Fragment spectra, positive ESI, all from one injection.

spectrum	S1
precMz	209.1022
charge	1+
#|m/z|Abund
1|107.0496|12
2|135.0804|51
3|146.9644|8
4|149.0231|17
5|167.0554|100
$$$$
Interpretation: Best ion formula, uncertain: C8H17O6+. (p = 0.56) The spectrum may be mixed. Elutes at 0.6 min.
Candidates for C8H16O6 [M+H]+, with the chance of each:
- propan-2-yl (2S,3R,4R)-2,3,4,5-tetrahydroxypentanoate, CC(C)OC(=O)C(O)C(O)C(O)CO (0.19)
- not listed (0.81)
Assigned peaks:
- 107.0496 C7H7O+
- 167.0554 C5H11O6+ (C3H6 lost)

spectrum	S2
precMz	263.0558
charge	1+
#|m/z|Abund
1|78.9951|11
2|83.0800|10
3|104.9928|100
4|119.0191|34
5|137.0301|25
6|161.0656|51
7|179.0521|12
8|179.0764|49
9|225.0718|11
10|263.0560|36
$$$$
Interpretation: Reads as inorganic or metal-containing ion. A better scan would help confirm this. (p = 0.78). Elutes at 0.6 min.

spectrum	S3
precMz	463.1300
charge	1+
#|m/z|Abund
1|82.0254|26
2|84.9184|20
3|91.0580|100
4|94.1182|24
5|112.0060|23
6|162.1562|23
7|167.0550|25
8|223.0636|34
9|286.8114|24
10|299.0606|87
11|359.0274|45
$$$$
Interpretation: Best ion formula, uncertain: C23H22F3N2O3S+. A better scan would help confirm this. (p = 0.88). Elutes at 0.6 min.
Assigned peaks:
- 91.0580 C4H11S+
- 112.0060 CH6NO3S+
- 167.0550 C6H12FO2S+

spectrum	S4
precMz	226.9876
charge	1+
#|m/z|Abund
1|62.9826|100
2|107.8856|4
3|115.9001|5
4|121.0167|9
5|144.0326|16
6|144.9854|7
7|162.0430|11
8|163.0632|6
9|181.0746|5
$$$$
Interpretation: Reads as salt cluster ion (C4H7O5Na4+). (p = 0.97). Elutes at 0.6 min.

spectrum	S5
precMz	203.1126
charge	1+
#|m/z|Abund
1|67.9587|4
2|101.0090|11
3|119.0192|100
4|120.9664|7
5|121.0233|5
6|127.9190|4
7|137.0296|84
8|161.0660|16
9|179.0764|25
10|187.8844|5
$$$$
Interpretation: Reads as magnesium adduct ion (MgC8H19O4+). (p = 0.80) The spectrum may be mixed. Elutes at 0.6 min.

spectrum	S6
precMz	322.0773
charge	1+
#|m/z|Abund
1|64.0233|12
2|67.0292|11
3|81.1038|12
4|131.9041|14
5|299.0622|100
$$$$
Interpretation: Reads as siloxane background ion. A better scan would help confirm this. (p = 0.93). Elutes at 0.6 min.

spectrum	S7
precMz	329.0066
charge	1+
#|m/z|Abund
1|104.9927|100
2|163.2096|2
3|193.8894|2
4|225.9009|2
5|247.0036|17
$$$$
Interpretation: Ranked ion formulas (unconfirmed): C11H9N2O8S+ (76% of fragment height). Elutes at 0.6 min.

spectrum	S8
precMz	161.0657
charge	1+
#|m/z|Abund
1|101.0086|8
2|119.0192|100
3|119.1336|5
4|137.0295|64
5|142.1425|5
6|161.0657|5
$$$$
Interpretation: Reads as magnesium adduct ion (MgC5H13O4+). (p = 0.81). Elutes at 0.6 min.

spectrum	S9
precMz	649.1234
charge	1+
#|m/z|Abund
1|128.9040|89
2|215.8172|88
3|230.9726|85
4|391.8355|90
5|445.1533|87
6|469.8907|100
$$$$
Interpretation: Reads as inorganic or metal-containing ion. (p = 0.65). Elutes at 0.6 min.

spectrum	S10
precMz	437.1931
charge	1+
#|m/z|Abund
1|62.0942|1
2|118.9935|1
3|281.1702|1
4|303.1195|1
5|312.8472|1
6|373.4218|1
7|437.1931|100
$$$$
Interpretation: Composition C24H30NaO6+; not identified further. A better scan would help confirm this. Elutes at 0.6 min.

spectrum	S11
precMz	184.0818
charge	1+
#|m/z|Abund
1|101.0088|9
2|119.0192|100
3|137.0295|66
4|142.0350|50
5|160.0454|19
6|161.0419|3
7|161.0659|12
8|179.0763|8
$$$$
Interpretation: Reads as magnesium adduct ion (MgC7H14NO3+). (p = 0.67). Elutes at 0.6 min.

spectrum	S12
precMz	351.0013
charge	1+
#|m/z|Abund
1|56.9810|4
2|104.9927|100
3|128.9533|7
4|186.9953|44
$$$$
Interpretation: Reads as salt cluster ion (C8H12O8Na5+). (p = 0.97). Elutes at 0.6 min.

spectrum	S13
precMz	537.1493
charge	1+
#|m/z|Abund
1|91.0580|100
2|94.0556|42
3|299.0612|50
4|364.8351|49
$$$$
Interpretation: Reads as siloxane background ion. A better scan would help confirm this. (p = 0.93). Elutes at 0.6 min.

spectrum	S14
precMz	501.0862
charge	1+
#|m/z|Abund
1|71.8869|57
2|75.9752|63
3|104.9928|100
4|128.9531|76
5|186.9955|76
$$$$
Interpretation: Best ion formula, uncertain: C23H21F3KN2O3S+. Another ion of the same compound would help confirm this. (p = 0.86). Elutes at 0.6 min.
Assigned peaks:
- 104.9928 C2H2FN2S+

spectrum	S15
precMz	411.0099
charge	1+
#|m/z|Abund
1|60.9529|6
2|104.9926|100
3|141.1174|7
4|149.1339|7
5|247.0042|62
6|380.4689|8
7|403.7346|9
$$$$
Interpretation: Ranked ion formulas (unconfirmed): C10H13N4O10P2+ (57% of fragment height). If right, neutral C10H12N4O10P2, [M+H]+. Elutes at 0.6 min.

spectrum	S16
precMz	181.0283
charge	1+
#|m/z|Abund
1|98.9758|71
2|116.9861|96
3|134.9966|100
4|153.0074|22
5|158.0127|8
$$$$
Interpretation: Reads as calcium adduct ion (CaC9H10Na+). (p = 0.95). Elutes at 0.6 min.

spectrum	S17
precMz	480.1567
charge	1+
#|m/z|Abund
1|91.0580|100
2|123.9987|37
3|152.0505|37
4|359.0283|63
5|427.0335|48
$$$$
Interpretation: Reads as siloxane background ion. A better scan would help confirm this. (p = 0.93). Elutes at 0.6 min.

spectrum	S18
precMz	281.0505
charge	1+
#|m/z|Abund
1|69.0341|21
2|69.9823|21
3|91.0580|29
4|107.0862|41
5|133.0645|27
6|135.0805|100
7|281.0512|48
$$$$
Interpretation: Reads as siloxane background ion. A better scan would help confirm this. (p = 0.93). Elutes at 0.6 min.

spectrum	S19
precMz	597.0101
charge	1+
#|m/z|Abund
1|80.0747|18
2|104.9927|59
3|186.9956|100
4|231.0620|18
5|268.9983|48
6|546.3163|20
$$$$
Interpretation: Reads as salt cluster ion (C14H21O14Na8+). (p = 0.94). Elutes at 0.6 min.

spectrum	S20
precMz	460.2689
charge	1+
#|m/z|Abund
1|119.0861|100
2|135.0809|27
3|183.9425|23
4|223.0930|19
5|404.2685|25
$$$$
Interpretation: Best ion formula, uncertain: C26H38NO6+. A better scan would help confirm this. (p = 0.80). Elutes at 0.7 min.
Assigned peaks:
- 119.0861 C9H11+
- 135.0809 C9H11O+

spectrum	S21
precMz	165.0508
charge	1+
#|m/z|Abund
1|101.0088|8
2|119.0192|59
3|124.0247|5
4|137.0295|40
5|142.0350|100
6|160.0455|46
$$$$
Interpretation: Reads as magnesium adduct ion (MgC6H9N2O2+). (p = 0.76). Elutes at 0.7 min.

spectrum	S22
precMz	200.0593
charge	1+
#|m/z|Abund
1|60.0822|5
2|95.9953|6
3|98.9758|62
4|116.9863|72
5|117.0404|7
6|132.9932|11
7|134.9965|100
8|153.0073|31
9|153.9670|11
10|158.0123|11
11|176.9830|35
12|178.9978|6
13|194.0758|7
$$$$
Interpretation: Reads as calcium adduct ion (CaC8H13N2Na+). (p = 0.68). Elutes at 0.7 min.

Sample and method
Species: Homo sapiens
Instrument: Thermo Scientific Q Exactive Orbitrap
Study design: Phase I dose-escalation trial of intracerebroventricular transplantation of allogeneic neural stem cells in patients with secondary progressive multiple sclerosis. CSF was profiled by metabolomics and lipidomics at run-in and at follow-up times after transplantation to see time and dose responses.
Time: 1 month after transplantation
Treatment: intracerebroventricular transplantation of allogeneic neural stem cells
Material: cerebrospinal fluid
Clinical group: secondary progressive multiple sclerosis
Method: lipidomics positive mode
Data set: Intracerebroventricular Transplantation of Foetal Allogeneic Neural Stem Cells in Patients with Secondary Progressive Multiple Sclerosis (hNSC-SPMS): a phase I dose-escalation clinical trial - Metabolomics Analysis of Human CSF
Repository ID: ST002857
